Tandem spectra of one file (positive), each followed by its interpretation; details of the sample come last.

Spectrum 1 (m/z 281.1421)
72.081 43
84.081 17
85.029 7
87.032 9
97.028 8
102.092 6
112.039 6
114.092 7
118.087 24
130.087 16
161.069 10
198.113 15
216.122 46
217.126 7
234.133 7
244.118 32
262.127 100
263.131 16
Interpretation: C11H22NO7+; most likely C11H21NO7 as [M+H]+. No structure assigned. The selected precursor is its M+1 isotope peak. Estimated probability 0.92. Retention time: 644 s. Energy setting: 20.

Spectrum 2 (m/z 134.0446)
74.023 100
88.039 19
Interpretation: C4H7NO4, seen as [M+H]+; assigned to Aspartic acid, NC(CC(=O)O)C(=O)O. Class: Carboxylic acids and derivatives. Estimated probability 0.96. Retention time: 647 s. Energy setting: 20.
Possible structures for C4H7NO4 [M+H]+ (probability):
Aspartic acid, NC(CC(=O)O)C(=O)O (96%)
none of these (4%)
Annotated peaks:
74.023 C2H4NO2+ (loss of C2H4O2)
88.039 C3H6NO2+ (loss of CH2O2)

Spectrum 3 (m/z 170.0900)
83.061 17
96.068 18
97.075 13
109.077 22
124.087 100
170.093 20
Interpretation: [M+H]+ of C7H11N3O2, probably 1-Methyl-L-histidine, Cn1cnc(CC(N)C(=O)O)c1. Class: Carboxylic acids and derivatives. Estimated probability 0.73. Retention time: 647 s. Energy setting: 20.
Possible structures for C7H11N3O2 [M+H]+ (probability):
1-Methyl-L-histidine, Cn1cnc(CC(N)C(=O)O)c1 (73%)
3-methylhistidine, Cn1cncc1CC(N)C(=O)O (4%)
2-amino-3-(2-methyl-1H-imidazol-5-yl)propanoic acid, Cc1ncc(CC(N)C(=O)O)[nH]1 (3%)
none of these (20%)
Annotated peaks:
83.061 C4H7N2+ (*c1cn(C)cn1)
97.075 C5H9N2+ (*Cc1cn(C)cn1)
109.077 C6H9N2+ (loss of CH3NO2)
124.087 C6H10N3+ (loss of CH2O2)
170.093 C7H12N3O2+ precursor

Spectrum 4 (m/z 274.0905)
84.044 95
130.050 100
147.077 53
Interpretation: Best ion formula, uncertain: C9H17NNaO7+. Another ion of the same compound would help confirm this. Estimated probability 0.80. Retention time: 649 s. Energy setting: 20.
Annotated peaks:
84.044 C4H6NO+
130.050 C5H8NO3+
147.077 C8H12NaO+

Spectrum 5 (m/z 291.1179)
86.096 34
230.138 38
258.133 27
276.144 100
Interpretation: The ion is C11H19N2O7+. Another ion of the same compound would help confirm this. Some main peaks are unassigned, so the spectrum may be mixed. Retention time: 650 s. Energy setting: 20.

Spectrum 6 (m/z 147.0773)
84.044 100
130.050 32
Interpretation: C5H11N2O3+; most likely C5H10N2O3 as [M+H]+. No structure assigned. Estimated probability 0.86. Retention time: 661 s. Energy setting: 20.
Possible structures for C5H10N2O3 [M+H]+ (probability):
Glutamine, NC(=O)CCC(N)C(=O)O (44%)
none of these (56%)
Annotated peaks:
84.044 C4H6NO+ (loss of CH5NO2)
130.050 C5H8NO3+ (loss of NH3)

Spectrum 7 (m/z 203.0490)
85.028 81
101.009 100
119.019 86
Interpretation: Best ion formula, uncertain: C7H11N2O3S+. A better scan would help confirm this. Some main peaks are unassigned, so the spectrum may be mixed. Retention time: 667 s. Energy setting: 20.

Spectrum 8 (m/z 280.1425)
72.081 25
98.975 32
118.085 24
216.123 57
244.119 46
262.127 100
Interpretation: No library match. No formula scored well. Low-mass fragments fit 118.085 C5H12NO2+, 72.081 C4H10N+. Retention time: 670 s. Energy setting: 20.

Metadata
Organism or sample type: Homo sapiens
Mass spectrometer: Bruker Impact II QqTOF
Run details: clinical group: compensated NAFLD-related cirrhosis; material: serum; method: HILIC; SeQuant ZIC-pHILIC Column; Bruker Impact II QqTOF; chromatography: HILIC; SeQuant ZIC-pHILIC Column
Study: Cirrhosis-related metabolomics study
